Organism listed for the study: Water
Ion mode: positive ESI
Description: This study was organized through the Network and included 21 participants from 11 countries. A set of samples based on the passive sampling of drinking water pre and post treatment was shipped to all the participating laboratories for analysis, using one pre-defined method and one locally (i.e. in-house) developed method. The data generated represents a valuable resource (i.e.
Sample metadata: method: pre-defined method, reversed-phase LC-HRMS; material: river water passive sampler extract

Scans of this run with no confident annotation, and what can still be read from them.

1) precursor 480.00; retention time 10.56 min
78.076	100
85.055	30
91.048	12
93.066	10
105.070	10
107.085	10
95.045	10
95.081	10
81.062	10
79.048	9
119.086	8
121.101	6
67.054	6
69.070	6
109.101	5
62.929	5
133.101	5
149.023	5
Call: Small ions: 121.101 C9H13+, 119.086 C9H11+, 109.101 C8H13+, 107.085 C8H11+, 105.070 C8H9+, 69.070 C5H9+, 67.054 C5H7+.

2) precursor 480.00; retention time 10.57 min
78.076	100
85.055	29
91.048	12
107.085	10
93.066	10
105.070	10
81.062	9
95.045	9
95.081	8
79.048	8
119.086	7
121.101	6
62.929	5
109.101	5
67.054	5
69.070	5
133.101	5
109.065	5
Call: Small ions: 121.101 C9H13+, 119.086 C9H11+, 109.101 C8H13+, 107.085 C8H11+, 105.070 C8H9+, 67.054 C5H7+.

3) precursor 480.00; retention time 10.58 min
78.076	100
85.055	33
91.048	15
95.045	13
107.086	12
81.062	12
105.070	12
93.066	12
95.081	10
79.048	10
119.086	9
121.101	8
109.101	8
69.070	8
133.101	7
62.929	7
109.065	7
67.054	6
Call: Small ions: 133.101 C10H13+, 121.101 C9H13+, 119.086 C9H11+, 109.101 C8H13+, 109.065 C7H9O+, 107.086 C8H11+, 105.070 C8H9+, 69.070 C5H9+, 67.054 C5H7+.

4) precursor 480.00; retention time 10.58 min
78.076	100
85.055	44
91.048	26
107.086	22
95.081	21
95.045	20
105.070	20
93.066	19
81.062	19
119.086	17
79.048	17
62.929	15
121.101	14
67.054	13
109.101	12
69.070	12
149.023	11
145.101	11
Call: Small ions: 145.101 C11H13+, 121.101 C9H13+, 119.086 C9H11+, 109.101 C8H13+, 107.086 C8H11+, 105.070 C8H9+, 69.070 C5H9+, 67.054 C5H7+.

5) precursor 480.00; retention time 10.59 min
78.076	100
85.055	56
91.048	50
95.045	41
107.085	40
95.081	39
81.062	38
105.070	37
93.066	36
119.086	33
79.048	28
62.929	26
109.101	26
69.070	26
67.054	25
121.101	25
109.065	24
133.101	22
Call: Small ions: 133.101 C10H13+, 121.101 C9H13+, 119.086 C9H11+, 109.101 C8H13+, 109.065 C7H9O+, 107.085 C8H11+, 105.070 C8H9+, 69.070 C5H9+, 67.054 C5H7+.

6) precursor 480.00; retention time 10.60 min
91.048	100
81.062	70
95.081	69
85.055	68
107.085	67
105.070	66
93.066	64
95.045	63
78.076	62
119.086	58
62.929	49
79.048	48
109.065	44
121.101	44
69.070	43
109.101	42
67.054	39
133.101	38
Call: Small ions: 133.101 C10H13+, 121.101 C9H13+, 119.086 C9H11+, 109.101 C8H13+, 109.065 C7H9O+, 107.085 C8H11+, 105.070 C8H9+, 69.070 C5H9+, 67.054 C5H7+.

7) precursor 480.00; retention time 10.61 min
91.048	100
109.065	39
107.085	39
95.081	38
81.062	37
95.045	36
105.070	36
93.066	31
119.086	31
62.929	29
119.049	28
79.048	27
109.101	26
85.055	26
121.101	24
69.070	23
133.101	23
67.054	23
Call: Small ions: 133.101 C10H13+, 121.101 C9H13+, 119.086 C9H11+, 109.101 C8H13+, 109.065 C7H9O+, 107.085 C8H11+, 105.070 C8H9+, 69.070 C5H9+, 67.054 C5H7+.

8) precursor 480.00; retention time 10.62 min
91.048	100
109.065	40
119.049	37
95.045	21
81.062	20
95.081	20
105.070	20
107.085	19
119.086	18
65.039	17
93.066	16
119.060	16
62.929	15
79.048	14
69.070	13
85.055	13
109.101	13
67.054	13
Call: Small ions: 119.086 C9H11+, 119.060 C7H7N2+, 109.101 C8H13+, 109.065 C7H9O+, 107.085 C8H11+, 105.070 C8H9+, 69.070 C5H9+, 67.054 C5H7+, 65.039 C5H5+.
